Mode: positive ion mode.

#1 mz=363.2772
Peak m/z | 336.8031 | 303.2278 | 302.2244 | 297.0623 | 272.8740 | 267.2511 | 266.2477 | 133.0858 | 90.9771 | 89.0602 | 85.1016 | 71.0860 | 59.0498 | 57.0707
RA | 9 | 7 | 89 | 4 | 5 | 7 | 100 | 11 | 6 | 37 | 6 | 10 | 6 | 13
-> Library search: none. No formula scored well. Low-mass fragments fit 89.0602 C4H9O2+, 85.1016 C6H13+, 71.0860 C5H11+, 59.0498 C3H7O+. RT 23.6 min.

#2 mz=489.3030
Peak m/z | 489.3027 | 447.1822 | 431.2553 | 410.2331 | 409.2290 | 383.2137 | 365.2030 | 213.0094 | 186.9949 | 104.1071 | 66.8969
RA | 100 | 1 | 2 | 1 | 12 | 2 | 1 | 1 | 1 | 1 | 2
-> Ion formula C23H46NaO9+; adduct and structure open. Another ion of the same compound would help confirm this. RT 23.6 min.

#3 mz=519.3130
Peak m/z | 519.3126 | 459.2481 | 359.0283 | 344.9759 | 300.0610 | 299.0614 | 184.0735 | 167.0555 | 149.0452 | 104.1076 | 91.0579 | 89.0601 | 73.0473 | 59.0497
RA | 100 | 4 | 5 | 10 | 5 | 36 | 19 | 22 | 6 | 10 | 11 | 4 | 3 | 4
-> Reads as siloxane background ion. RT 23.6 min.

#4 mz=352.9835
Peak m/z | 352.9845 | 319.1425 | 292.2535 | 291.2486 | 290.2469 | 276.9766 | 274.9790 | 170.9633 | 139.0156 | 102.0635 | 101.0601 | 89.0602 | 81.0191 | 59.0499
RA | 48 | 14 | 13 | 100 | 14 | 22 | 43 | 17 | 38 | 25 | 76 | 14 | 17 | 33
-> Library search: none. No formula scored well. Low-mass fragments fit 101.0601 C5H9O2+, 89.0602 C4H9O2+. RT 23.7 min.

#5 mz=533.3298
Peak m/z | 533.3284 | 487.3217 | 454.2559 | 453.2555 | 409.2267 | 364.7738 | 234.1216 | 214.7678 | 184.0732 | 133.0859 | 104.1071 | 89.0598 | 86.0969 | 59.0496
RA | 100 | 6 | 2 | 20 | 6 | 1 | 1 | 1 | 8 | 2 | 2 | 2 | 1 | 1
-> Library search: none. No formula scored well. Low-mass fragments fit 133.0859 C6H13O3+, 104.1071 C5H14NO+, 89.0598 C4H9O2+. RT 23.8 min.

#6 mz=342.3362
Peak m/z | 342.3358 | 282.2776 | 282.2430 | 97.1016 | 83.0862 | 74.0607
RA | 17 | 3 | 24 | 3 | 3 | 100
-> Ion C21H44NO2+, likely [M+H]+ of C21H43NO2; structure open. RT 23.8 min.
Peaks: 74.0607 C3H8NO+ | 342.3358 C21H44NO2+ (precursor)

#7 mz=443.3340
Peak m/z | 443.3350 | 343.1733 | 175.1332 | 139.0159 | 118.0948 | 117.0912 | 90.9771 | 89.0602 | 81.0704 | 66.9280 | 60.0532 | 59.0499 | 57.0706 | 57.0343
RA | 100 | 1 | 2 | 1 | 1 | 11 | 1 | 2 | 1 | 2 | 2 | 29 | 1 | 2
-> Tentative composition C23H48NaO6+. RT 23.9 min.
Possible structures for C23H48O6 [M+Na]+ (probability): CCCCCCCCOC(C)COC(C)COC(C)COC(C)COC(C)CO, p=0.09 | CCCCCCCCOCC(C)OCC(C)OCC(C)OCC(C)OCC(C)O (in silico), p=0.07 | CCCCOCC(C)OCC(C)OCC(C)OCC(C)OCC(C)OCCCC, p=0.04 | other, p=0.80
Peaks: 57.0343 C3H5O+ | 59.0499 C3H7O+ | 117.0912 C6H13O2+ | 175.1332 C9H19O3+ | 443.3350 C23H48NaO6+ (precursor)

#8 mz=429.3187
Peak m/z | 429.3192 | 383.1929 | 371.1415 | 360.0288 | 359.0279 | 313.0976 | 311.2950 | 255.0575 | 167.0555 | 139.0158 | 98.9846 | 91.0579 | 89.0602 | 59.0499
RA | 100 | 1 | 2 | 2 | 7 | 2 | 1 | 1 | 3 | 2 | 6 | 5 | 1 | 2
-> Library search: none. No formula scored well. Low-mass fragments fit 89.0602 C4H9O2+. RT 23.9 min.

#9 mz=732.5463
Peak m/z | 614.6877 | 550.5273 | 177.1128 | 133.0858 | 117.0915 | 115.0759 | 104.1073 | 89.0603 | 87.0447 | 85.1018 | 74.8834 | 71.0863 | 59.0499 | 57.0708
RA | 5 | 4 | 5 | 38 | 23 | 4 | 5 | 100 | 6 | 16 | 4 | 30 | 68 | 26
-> [M+NH4]+ of C36H74O13; a weak lead is CCCCCCCCCCCCOCCOCCOCCOCCOCCOCCOCCOCCOCCOCCOCCOCCO or something close to it. Class: Organooxygen compounds. RT 24.0 min.
Possible structures for C36H74O13 [M+NH4]+ (probability): CCCCCCCCCCCCOCCOCCOCCOCCOCCOCCOCCOCCOCCOCCOCCOCCO, p=0.53 | other, p=0.47
Peaks: 57.0708 C4H9+ | 59.0499 C3H7O+ | 71.0863 C5H11+ | 85.1018 C6H13+ | 87.0447 C4H7O2+ | 89.0603 C4H9O2+ | 115.0759 C6H11O2+ | 117.0915 C6H13O2+ | 133.0858 C6H13O3+ | 177.1128 C8H17O4+

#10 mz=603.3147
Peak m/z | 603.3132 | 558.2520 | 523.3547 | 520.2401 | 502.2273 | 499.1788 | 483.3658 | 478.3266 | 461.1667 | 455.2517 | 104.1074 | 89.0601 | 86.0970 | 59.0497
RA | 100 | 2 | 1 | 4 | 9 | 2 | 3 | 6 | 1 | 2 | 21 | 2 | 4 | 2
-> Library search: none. No formula scored well. Low-mass fragments fit 104.1074 C5H14NO+, 89.0601 C4H9O2+, 86.0970 C5H12N+, 59.0497 C3H7O+. RT 24.0 min.

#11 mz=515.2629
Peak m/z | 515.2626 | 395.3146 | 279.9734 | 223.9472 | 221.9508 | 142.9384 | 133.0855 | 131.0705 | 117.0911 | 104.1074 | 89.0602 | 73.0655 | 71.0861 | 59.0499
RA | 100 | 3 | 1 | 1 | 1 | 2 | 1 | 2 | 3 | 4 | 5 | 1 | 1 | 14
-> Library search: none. No formula scored well. Low-mass fragments fit 131.0705 C6H11O3+, 117.0911 C6H13O2+, 104.1074 C5H14NO+, 89.0602 C4H9O2+, 73.0655 C4H9O+, 71.0861 C5H11+. RT 24.0 min.

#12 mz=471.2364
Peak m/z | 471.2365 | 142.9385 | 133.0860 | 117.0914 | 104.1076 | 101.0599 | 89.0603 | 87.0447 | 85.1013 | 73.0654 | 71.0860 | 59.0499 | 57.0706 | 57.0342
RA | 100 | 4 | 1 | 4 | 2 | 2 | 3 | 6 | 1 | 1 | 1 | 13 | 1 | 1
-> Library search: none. No formula scored well. Low-mass fragments fit 133.0860 C6H13O3+, 117.0914 C6H13O2+, 104.1076 C5H14NO+, 101.0599 C5H9O2+, 89.0603 C4H9O2+, 87.0447 C4H7O2+, 85.1013 C6H13+, 71.0860 C5H11+, 57.0706 C4H9+, 57.0342 C3H5O+. RT 24.1 min.

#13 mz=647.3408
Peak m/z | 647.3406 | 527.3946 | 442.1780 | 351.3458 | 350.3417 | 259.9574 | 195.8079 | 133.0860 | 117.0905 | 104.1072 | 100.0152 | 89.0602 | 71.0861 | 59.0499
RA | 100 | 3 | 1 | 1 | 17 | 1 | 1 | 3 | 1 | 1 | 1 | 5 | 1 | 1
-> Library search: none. No formula scored well. Low-mass fragments fit 133.0860 C6H13O3+, 104.1072 C5H14NO+, 89.0602 C4H9O2+. RT 24.1 min.

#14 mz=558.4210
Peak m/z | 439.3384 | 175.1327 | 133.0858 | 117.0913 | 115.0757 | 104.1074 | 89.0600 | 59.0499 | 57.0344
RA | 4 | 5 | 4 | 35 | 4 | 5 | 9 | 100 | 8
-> [M+NH4]+ of C27H56O10; best candidate, uncertain: PPG (9), CC(O)COC(C)COC(C)COC(C)COC(C)COC(C)COC(C)COC(C)COC(C)CO. Class: Organooxygen compounds. RT 24.1 min.
Possible structures for C27H56O10 [M+NH4]+ (probability): PPG (9), CC(O)COC(C)COC(C)COC(C)COC(C)COC(C)COC(C)COC(C)COC(C)CO, p=0.57 | other, p=0.43
Peaks: 57.0344 C3H5O+ | 59.0499 C3H7O+ | 89.0600 C4H9O2+ | 115.0757 C6H11O2+ | 117.0913 C6H13O2+ | 133.0858 C6H13O3+ | 175.1327 C9H19O3+

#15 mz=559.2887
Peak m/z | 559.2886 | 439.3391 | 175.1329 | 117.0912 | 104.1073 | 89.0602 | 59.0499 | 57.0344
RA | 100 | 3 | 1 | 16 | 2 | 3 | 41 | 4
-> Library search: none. No formula scored well. Low-mass fragments fit 117.0912 C6H13O2+, 104.1073 C5H14NO+, 89.0602 C4H9O2+. RT 24.2 min.

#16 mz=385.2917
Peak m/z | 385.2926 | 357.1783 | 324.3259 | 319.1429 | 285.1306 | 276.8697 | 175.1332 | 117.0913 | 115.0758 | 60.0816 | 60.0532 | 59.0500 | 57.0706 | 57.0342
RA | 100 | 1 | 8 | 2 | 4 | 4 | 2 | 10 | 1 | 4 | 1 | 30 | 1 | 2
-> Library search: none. No formula scored well. Low-mass fragments fit 117.0913 C6H13O2+, 57.0342 C3H5O+. RT 24.2 min.

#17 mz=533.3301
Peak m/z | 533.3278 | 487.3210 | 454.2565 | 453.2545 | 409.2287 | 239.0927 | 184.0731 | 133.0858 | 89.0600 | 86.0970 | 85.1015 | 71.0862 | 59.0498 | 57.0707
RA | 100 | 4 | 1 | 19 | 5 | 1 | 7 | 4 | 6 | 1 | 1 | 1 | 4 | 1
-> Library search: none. No formula scored well. Low-mass fragments fit 89.0600 C4H9O2+, 86.0970 C5H12N+, 85.1015 C6H13+, 71.0862 C5H11+, 59.0498 C3H7O+. RT 24.2 min.

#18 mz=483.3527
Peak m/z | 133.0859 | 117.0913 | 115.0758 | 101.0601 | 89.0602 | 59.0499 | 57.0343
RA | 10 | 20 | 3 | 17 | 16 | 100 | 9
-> Likely PPG (8), CC(O)COC(C)COC(C)COC(C)COC(C)COC(C)COC(C)COC(C)CO or a close isomer (C24H50O9, [M+H]+). Class: Organooxygen compounds. RT 24.4 min.
Possible structures for C24H50O9 [M+H]+ (probability): PPG (8), CC(O)COC(C)COC(C)COC(C)COC(C)COC(C)COC(C)COC(C)CO, p=0.25 | CC(O)COC(C)COC(C)COC(C)COCC(C)OCC(C)OCC(C)OCC(C)O, p=0.12 | other, p=0.63
Peaks: 57.0343 C3H5O+ | 59.0499 C3H7O+ | 89.0602 C4H9O2+ | 101.0601 C5H9O2+ | 117.0913 C6H13O2+ | 133.0859 C6H13O3+

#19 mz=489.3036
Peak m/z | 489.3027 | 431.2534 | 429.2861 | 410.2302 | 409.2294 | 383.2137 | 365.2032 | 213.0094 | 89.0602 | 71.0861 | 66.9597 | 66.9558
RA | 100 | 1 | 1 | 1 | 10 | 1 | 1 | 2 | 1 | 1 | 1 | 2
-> Ion formula C23H46NaO9+; adduct and structure open. Another ion of the same compound would help confirm this. RT 24.4 min.

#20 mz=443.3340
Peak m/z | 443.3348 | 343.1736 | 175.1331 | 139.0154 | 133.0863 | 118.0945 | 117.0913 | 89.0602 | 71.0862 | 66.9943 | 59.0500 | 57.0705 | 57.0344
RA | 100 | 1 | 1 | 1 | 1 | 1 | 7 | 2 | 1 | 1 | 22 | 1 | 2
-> Tentative composition C23H48NaO6+. RT 24.4 min.
Possible structures for C23H48O6 [M+Na]+ (probability): CCCCCCCCOC(C)COC(C)COC(C)COC(C)COC(C)CO, p=0.09 | CCCCCCCCOCC(C)OCC(C)OCC(C)OCC(C)OCC(C)O (in silico), p=0.07 | CCCCOCC(C)OCC(C)OCC(C)OCC(C)OCC(C)OCCCC, p=0.04 | other, p=0.80
Peaks: 57.0344 C3H5O+ | 57.0705 C4H9+ | 59.0500 C3H7O+ | 117.0913 C6H13O2+ | 175.1331 C9H19O3+ | 443.3348 C23H48NaO6+ (precursor)

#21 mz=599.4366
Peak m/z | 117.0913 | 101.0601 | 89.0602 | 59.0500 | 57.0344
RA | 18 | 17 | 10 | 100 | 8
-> [M+H]+ of C30H62O11; a weak lead is CC(O)COC(C)COC(C)COC(C)COC(C)COCC(C)OCC(C)OCC(C)OCC(C)OCC(C)O or something close to it. Class: Organooxygen compounds. RT 24.4 min.
Possible structures for C30H62O11 [M+H]+ (probability): PPG (10), CC(O)COC(C)COC(C)COC(C)COC(C)COC(C)COC(C)COC(C)COC(C)COC(C)CO, p=0.30 | CC(O)COC(C)COC(C)COC(C)COC(C)COCC(C)OCC(C)OCC(C)OCC(C)OCC(C)O, p=0.13 | other, p=0.57
Peaks: 57.0344 C3H5O+ | 59.0500 C3H7O+ | 89.0602 C4H9O2+ | 101.0601 C5H9O2+ | 117.0913 C6H13O2+

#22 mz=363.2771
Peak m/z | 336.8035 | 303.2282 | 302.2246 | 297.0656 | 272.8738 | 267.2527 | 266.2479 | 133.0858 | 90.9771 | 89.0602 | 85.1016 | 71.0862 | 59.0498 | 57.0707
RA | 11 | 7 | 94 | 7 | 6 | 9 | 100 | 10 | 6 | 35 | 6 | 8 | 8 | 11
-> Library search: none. No formula scored well. Low-mass fragments fit 89.0602 C4H9O2+, 85.1016 C6H13+, 71.0862 C5H11+, 59.0498 C3H7O+. RT 24.5 min.

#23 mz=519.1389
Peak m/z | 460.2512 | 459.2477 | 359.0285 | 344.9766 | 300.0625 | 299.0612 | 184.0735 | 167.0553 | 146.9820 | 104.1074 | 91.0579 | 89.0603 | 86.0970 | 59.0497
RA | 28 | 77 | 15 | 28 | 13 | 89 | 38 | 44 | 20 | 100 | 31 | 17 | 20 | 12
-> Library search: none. No formula scored well. Low-mass fragments fit 104.1074 C5H14NO+, 89.0603 C4H9O2+, 86.0970 C5H12N+, 59.0497 C3H7O+. RT 24.6 min.

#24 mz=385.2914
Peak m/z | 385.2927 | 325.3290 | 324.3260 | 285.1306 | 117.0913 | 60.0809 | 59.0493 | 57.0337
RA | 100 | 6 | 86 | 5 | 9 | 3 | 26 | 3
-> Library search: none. No formula scored well. Low-mass fragments fit 117.0913 C6H13O2+, 59.0493 C3H7O+. RT 24.6 min.

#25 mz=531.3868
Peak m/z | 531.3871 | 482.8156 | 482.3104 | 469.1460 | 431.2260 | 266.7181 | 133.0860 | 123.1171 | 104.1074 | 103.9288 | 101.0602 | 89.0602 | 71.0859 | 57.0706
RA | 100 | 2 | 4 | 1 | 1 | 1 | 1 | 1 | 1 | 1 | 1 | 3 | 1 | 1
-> Ion formula C27H56NaO8+; adduct and structure open. Another ion of the same compound would help confirm this. RT 24.6 min.

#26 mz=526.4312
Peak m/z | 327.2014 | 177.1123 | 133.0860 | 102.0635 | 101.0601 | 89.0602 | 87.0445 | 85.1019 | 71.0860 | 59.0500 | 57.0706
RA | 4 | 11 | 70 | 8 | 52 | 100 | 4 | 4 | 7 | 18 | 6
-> [M+NH4]+ of C27H56O8; a weak lead is CCCCCCCCCCCCCOCCOCCOCCOCCOCCOCCOCCO or something close to it. Class: Organooxygen compounds. RT 24.7 min.
Possible structures for C27H56O8 [M+NH4]+ (probability): CCCCCCCCCCCCCOCCOCCOCCOCCOCCOCCOCCO, p=0.66 | CC(C)CCCCCCCCCCOCCOCCOCCOCCOCCOCCOCCO, p=0.04 | other, p=0.30
Peaks: 57.0706 C4H9+ | 59.0500 C3H7O+ | 71.0860 C5H11+ | 101.0601 C5H9O2+

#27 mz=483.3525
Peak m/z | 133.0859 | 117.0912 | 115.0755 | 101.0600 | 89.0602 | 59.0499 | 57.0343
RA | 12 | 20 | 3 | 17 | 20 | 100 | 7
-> Likely PPG (8), CC(O)COC(C)COC(C)COC(C)COC(C)COC(C)COC(C)COC(C)CO or a close isomer (C24H50O9, [M+H]+). Class: Organooxygen compounds. RT 24.7 min.
Possible structures for C24H50O9 [M+H]+ (probability): PPG (8), CC(O)COC(C)COC(C)COC(C)COC(C)COC(C)COC(C)COC(C)CO, p=0.25 | CC(O)COC(C)COC(C)COC(C)COCC(C)OCC(C)OCC(C)OCC(C)O, p=0.12 | other, p=0.63
Peaks: 57.0343 C3H5O+ | 59.0499 C3H7O+ | 89.0602 C4H9O2+ | 101.0600 C5H9O2+ | 117.0912 C6H13O2+ | 133.0859 C6H13O3+

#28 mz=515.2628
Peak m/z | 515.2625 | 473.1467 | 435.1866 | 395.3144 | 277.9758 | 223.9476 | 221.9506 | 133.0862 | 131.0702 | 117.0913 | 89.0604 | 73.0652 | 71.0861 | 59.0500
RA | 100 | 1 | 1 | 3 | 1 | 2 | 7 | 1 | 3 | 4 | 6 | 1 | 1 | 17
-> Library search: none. No formula scored well. Low-mass fragments fit 133.0862 C6H13O3+, 131.0702 C6H11O3+, 117.0913 C6H13O2+, 89.0604 C4H9O2+, 73.0652 C4H9O+, 71.0861 C5H11+. RT 24.7 min.

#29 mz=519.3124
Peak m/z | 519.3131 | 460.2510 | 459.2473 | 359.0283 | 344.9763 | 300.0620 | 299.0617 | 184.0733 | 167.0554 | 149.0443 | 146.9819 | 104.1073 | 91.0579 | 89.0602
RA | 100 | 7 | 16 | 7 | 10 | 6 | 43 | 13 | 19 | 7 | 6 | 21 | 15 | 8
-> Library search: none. No formula scored well. Low-mass fragments fit 104.1073 C5H14NO+, 89.0602 C4H9O2+. RT 24.8 min.

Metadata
Sample origin: Bathymodiolus gladius
MS platform: Q Exactive
Preparation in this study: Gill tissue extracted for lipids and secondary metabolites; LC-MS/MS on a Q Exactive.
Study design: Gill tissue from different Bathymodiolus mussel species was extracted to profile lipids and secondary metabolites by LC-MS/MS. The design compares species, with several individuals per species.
Sample: material: gill tissue
Title: Bathymodiolus comp
MassIVE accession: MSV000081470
